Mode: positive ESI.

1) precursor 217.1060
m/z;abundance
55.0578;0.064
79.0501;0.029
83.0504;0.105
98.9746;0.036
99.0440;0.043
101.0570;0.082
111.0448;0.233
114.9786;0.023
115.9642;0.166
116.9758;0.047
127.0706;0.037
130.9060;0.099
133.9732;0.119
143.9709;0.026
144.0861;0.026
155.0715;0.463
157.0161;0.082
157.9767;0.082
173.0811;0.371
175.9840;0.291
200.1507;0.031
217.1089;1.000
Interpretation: [M+H]+ of C10H16O5; probably Lactone G (AA-DEG), O=C1CCCCC(=O)OCCOCCO1 or a near isomer. Retention time: 483 s.

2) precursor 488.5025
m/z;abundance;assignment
89.0604;0.158;
107.0708;0.671;C4H11O3+
133.0859;0.080;
165.0950;0.035;
195.0369;0.058;
289.2742;0.250;C17H37O3+
303.2890;0.120;C18H39O3+
327.2495;0.050;
327.2624;0.133;
359.2109;0.052;
391.3435;0.036;
471.3363;0.060;
471.4790;0.382;C30H63O3+ (loss of NH3)
488.5033;1.000;C30H66NO3+ precursor
Interpretation: C30H66NO3+; most likely C30H62O3 as [M+NH4]+. No structure assigned. Likely class: Organooxygen compounds. Retention time: 488 s.
Chance of each structure for C30H62O3 [M+NH4]+: 1-[2-(2-tridecoxyethoxy)ethoxy]tridecane, CCCCCCCCCCCCCOCCOCCOCCCCCCCCCCCCC, p=0.22; 1-[2-(2-dodecoxyethoxy)ethoxy]tetradecane, CCCCCCCCCCCCCCOCCOCCOCCCCCCCCCCCC, p=0.09; CCCCCCCCCCCCCCCCCCCCCCCCCCOCCOCCO (in silico), p=0.04; something else, p=0.65

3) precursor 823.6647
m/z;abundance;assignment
640.5991;0.126;
764.5910;0.224;C43H84NNaO6P+ (loss of C3H9N)
823.6640;1.000;C46H93N2NaO6P+ precursor
Interpretation: [M+Na]+ of SM 41:1;O2, C46H93N2O6P. Retention time: 489 s.

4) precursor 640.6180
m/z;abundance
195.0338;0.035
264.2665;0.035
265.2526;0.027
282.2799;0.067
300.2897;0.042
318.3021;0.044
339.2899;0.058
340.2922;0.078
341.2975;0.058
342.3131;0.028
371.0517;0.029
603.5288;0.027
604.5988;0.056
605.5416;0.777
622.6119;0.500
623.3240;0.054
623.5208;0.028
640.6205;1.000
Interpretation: Composition C40H82NO4+; not identified further. Retention time: 499 s.

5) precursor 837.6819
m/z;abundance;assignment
654.6124;0.107;
778.6050;0.209;C44H86NNaO6P+ (loss of C3H9N)
837.6779;1.000;C47H95N2NaO6P+ precursor
Interpretation: Likely the lipid SM 42:1;O2 (C47H95N2O6P, [M+Na]+). Retention time: 505 s.

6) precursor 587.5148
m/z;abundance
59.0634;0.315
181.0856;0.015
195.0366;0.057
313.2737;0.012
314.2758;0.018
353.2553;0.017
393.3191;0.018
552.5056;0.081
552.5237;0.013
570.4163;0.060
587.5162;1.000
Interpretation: Tentative composition C37H67N2O3+. This ion alone may not settle the call. Retention time: 506 s.

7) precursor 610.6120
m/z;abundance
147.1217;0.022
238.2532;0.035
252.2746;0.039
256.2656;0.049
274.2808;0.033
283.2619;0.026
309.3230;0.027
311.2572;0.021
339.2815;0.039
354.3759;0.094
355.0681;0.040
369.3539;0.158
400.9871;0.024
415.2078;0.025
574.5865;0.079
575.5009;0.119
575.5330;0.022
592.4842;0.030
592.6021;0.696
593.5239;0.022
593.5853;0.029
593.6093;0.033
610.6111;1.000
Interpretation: Formula candidates: C39H80NO3+, score 0.91. If right, neutral C39H79NO3, [M+H]+. Assuming C39H80NO3+: fragments: 593.5853 C39H77O3+, 592.6021 C39H78NO2+, 354.3759 C23H48NO+, 256.2656 C16H34NO+, 238.2532 C16H32N+. Neutral losses: H2O to 592.6021. Retention time: 509 s.

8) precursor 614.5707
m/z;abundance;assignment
313.2731;0.147;C19H37O3+
341.3050;0.163;C21H41O3+
579.5334;1.000;C37H71O4+ (loss of H2O + NH3)
614.5690;0.105;C37H76NO5+ precursor
Interpretation: C37H76NO5+; most likely C37H72O5 as [M+NH4]+. No structure assigned. Retention time: 509 s.

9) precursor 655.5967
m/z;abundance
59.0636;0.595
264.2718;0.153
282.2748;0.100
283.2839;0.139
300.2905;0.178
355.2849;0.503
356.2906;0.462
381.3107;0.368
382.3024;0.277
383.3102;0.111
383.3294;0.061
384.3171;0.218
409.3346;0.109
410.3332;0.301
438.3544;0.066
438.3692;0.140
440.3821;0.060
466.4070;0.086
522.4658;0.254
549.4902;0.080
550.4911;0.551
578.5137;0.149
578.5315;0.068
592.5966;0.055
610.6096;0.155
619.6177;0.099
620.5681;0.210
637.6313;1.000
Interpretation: Composition C39H79N2O5+; not identified further. This ion alone may not settle the call. Retention time: 509 s.

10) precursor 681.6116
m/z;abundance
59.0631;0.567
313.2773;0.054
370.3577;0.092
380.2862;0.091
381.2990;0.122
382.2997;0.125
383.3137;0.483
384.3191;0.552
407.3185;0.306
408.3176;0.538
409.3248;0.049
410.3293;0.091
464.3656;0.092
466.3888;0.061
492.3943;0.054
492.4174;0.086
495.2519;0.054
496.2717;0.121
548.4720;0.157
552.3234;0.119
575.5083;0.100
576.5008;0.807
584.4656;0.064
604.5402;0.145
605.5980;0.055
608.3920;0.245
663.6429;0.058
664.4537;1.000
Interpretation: Composition C41H81N2O5+; not identified further. This ion alone may not settle the call. Retention time: 515 s.

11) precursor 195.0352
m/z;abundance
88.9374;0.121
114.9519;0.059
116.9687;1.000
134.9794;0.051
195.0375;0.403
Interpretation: Likely inorganic or metal-containing ion. Retention time: 516 s.

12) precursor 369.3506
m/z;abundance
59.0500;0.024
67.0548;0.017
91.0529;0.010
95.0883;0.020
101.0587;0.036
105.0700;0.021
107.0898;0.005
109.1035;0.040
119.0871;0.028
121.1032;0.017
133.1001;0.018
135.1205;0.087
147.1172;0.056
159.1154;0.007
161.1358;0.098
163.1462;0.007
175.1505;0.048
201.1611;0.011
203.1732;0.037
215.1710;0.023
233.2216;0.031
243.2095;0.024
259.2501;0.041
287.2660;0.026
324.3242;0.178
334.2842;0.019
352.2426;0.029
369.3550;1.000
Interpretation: Tentative composition C27H45+. Possibly formed in the source. Retention time: 517 s.

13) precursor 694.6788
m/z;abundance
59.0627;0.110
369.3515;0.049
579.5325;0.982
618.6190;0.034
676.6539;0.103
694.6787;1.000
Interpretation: Likely inorganic or metal-containing ion. Retention time: 523 s.

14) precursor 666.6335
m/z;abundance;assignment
252.2684;0.060;C17H34N+
264.2675;0.283;C18H34N+
311.2947;0.084;C20H39O2+
367.3184;0.070;C23H43O3+
369.3475;0.068;
439.3752;0.049;
618.5926;0.035;
618.6248;0.038;
630.6129;0.273;
631.5627;0.261;
648.6266;1.000;C42H82NO3+ (loss of H2O)
666.6365;0.583;C42H84NO4+ precursor
Interpretation: C42H84NO4+; most likely C42H83NO4 as [M+H]+. No structure assigned. Likely class: Sphingolipids. A better scan would help confirm this. Retention time: 525 s.

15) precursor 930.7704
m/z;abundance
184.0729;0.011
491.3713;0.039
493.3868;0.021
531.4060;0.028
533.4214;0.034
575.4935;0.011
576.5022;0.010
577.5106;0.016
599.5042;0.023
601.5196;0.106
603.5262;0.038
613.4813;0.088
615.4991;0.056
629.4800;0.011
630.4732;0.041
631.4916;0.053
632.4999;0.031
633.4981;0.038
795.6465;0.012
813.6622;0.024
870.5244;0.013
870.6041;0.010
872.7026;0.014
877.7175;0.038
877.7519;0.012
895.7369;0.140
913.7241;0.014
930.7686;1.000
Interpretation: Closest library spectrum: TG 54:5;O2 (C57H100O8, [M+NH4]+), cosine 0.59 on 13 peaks; too weak to name it. Neutral losses: H2O + NH3 to 895.7369. Retention time: 526 s.

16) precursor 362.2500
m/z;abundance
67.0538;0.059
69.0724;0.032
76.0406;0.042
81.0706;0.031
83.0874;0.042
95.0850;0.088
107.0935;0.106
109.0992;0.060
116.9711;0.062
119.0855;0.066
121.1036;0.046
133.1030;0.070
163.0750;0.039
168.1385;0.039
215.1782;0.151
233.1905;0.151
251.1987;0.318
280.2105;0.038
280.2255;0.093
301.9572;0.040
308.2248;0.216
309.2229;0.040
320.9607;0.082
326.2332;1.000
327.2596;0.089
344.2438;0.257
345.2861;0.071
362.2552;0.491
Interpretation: Fragments with one fitting formula: 119.0855 C9H11+, 95.0850 C7H11+, 67.0538 C5H7+. Retention time: 529 s.

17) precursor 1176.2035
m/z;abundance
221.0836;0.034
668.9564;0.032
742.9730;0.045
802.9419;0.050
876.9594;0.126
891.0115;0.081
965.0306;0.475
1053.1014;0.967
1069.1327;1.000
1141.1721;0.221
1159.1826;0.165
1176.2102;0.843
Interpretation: Neutral losses: NH3 to 1159.1826, H2O + NH3 to 1141.1721. Retention time: 532 s.

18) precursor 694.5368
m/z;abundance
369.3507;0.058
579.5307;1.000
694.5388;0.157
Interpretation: Tentative composition C39H77KNO6+. This ion alone may not settle the call. Retention time: 532 s.

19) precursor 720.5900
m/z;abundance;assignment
59.0631;0.037;
161.1344;0.049;
184.0741;0.039;
243.2087;0.032;
317.2080;0.046;
335.2214;0.083;C20H31O4+
369.3506;1.000;C27H45+
579.5344;0.222;C37H71O4+
702.6692;0.064;
703.5461;0.047;
703.5688;0.076;C47H75O4+ (loss of NH3)
Interpretation: [M+NH4]+ of C47H74O4; best candidate, uncertain: CCCCCC(O)C=CC1C(=O)C=CC1CC=CCCCC(=O)OC1CCC2(C)C(=CCC3C2CCC2(C)C(C(C)CCCC(C)C)CCC32)C1. Likely class: Steroids and steroid derivatives. Retention time: 533 s.
Chance of each structure for C47H74O4 [M+NH4]+: CCCCCC(O)C=CC1C(=O)C=CC1CC=CCCCC(=O)OC1CCC2(C)C(=CCC3C2CCC2(C)C(C(C)CCCC(C)C)CCC32)C1, p=0.60; something else, p=0.40

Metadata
Method: positive mode
Run type: pooled QC
Data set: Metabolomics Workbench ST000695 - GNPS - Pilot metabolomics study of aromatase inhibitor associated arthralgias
